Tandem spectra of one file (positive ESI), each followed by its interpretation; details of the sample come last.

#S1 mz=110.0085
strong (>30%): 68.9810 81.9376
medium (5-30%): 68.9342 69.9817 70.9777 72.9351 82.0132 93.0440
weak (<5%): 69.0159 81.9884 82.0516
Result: Reads as inorganic or metal-containing ion. This scan alone may not settle the call. It comes off at 285 s.

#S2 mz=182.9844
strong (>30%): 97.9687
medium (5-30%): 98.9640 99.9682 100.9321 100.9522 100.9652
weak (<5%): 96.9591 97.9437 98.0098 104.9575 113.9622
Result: Reads as inorganic or metal-containing ion. It comes off at 287 s.

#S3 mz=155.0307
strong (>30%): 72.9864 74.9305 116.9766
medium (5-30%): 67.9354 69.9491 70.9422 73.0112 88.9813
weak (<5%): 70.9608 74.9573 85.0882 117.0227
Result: Reads as inorganic or metal-containing ion. It comes off at 288 s.

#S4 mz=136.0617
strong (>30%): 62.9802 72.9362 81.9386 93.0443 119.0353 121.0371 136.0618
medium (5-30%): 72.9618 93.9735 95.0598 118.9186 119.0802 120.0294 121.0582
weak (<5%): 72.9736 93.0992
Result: The ion is C5H6N5+. It comes off at 288 s.

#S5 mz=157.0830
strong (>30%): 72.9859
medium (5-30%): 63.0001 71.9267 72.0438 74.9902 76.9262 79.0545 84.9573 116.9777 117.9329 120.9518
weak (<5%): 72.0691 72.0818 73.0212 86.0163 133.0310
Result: Reads as inorganic or metal-containing ion. This scan alone may not settle the call. It comes off at 290 s.

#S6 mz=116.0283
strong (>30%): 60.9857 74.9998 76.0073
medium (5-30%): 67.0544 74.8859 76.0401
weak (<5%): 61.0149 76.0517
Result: No confident formula. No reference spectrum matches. It comes off at 290 s.

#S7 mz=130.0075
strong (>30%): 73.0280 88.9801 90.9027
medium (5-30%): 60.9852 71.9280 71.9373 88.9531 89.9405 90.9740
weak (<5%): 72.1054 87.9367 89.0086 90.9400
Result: Reads as inorganic or metal-containing ion. It comes off at 291 s.

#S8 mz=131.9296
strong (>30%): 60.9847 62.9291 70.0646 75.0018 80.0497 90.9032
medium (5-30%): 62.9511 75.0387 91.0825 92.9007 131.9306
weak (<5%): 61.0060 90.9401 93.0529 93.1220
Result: Reads as inorganic or metal-containing ion. It comes off at 291 s.

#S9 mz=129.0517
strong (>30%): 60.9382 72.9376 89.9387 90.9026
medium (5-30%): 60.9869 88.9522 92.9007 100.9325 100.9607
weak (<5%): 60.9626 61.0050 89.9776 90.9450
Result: Reads as inorganic or metal-containing ion. This scan alone may not settle the call. It comes off at 291 s.

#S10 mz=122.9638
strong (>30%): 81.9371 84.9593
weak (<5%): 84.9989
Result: Reads as inorganic or metal-containing ion. It comes off at 293 s.

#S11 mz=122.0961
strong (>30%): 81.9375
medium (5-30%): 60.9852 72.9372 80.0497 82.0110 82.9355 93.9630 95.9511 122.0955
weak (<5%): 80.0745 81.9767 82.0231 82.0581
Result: Reads as inorganic or metal-containing ion. It comes off at 293 s.

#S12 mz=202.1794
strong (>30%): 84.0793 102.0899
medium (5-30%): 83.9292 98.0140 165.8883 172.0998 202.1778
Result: Best ion formula, uncertain: C11H24NO2+. It comes off at 293 s.

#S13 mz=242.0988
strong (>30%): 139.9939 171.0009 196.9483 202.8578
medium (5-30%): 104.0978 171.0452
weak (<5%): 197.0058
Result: The ion is C9H17NNaO5+. Another ion of the same compound would help confirm this. Much of the strong signal is not assigned to this ion. It comes off at 296 s.

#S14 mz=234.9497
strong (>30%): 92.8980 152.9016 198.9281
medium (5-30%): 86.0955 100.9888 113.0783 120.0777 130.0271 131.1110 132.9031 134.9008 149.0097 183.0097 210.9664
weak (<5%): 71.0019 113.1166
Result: Losses from the precursor: 2 H2O to 198.9281. No confident formula. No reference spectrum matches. It comes off at 296 s.

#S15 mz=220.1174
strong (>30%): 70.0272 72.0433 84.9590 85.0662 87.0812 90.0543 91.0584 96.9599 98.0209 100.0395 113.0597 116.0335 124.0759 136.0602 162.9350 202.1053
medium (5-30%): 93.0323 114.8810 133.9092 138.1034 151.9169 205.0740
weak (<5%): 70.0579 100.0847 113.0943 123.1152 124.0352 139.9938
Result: The ion is C9H18NO5+. It comes off at 298 s.

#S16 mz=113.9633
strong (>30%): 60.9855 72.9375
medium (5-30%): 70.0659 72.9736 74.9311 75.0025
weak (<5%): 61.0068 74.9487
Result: Reads as inorganic or metal-containing ion. It comes off at 299 s.

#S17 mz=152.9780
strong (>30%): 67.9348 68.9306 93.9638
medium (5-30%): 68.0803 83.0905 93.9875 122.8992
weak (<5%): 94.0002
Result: Reads as inorganic or metal-containing ion. It comes off at 299 s.

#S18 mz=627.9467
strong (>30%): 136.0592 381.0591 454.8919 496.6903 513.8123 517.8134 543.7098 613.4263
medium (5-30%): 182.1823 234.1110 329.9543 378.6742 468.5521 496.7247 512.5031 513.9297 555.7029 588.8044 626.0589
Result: Reads as inorganic or metal-containing ion. It comes off at 301 s.

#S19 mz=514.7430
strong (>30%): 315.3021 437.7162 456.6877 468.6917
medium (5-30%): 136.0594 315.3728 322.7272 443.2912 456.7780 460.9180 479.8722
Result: Reads as inorganic or metal-containing ion. It comes off at 307 s.

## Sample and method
Organism: Homo sapiens
MS platform: 6540 Q-TOF LC/MS
Study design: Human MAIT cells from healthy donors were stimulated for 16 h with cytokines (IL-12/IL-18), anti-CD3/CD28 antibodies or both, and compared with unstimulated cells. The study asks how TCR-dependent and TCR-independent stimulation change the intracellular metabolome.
Time: 16 h
Material: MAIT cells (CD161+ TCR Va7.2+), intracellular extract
Treatment: IL-12/IL-18 plus anti-CD3/CD28
Study: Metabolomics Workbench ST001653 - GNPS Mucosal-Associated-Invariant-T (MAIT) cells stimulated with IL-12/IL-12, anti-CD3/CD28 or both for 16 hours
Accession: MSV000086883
